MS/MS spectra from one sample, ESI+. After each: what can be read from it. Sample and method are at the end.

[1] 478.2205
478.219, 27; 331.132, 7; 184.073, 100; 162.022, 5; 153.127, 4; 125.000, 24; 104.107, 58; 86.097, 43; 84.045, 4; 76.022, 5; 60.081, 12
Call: By mass alone: 104.107 C5H14NO+, 86.097 C5H12N+, 60.081 C3H10N+. Possible markers: 104.107 (choline). Eluted at 2.4 min.

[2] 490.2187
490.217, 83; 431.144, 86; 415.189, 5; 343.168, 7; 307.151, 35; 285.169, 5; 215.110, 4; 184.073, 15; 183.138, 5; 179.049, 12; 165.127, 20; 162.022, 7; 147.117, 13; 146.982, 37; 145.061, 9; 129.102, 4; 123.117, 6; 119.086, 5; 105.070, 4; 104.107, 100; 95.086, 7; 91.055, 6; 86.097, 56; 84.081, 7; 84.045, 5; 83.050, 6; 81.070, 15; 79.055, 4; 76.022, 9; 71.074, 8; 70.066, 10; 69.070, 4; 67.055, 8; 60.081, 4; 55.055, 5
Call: By mass alone: 147.117 C11H15+, 145.061 C5H9N2O3+, 123.117 C9H15+, 119.086 C9H11+, 104.107 C5H14NO+, 95.086 C7H11+, 91.055 C7H7+, 86.097 C5H12N+, 84.081 C5H10N+, 83.050 C5H7O+, 81.070 C6H9+, 70.066 C4H8N+, 67.055 C5H7+. Possible markers: 104.107 (choline). Eluted at 2.4 min.

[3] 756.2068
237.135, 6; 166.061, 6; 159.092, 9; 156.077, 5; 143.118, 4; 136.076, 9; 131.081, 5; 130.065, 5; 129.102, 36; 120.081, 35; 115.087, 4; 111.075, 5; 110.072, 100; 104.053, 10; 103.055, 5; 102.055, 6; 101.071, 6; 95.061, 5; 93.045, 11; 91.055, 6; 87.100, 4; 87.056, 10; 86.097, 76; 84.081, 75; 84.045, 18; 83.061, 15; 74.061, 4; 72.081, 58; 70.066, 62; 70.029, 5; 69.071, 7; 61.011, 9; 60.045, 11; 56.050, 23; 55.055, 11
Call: By mass alone: 159.092 C10H11N2+, 131.081 C5H11N2O2+, 130.065 C9H8N+, 120.081 C8H10N+, 110.072 C5H8N3+, 102.055 C4H8NO2+, 101.071 C4H9N2O+, 95.061 C5H7N2+, 93.045 C5H5N2+, 91.055 C7H7+, 87.056 C3H7N2O+, 86.097 C5H12N+, 84.081 C5H10N+, 84.045 C4H6NO+, 83.061 C4H7N2+, 72.081 C4H10N+, 70.066 C4H8N+, 69.071 C5H9+, 60.045 C2H6NO+, 56.050 C3H6N+, 55.055 C4H7+. Possible markers: 120.081 (phenylalanine immonium), 110.072 (histidine immonium), 86.097 (leucine or isoleucine immonium). Candidate ion formulas, none certain: C31H38N3O19+ (score 0.42, explains 94%). Eluted at 2.5 min.

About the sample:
Source: Golden Syrian hamster
MS platform: Q Exactive Plus
Material: liver
Health: uninfected
Treatment: no antibiotics
Method: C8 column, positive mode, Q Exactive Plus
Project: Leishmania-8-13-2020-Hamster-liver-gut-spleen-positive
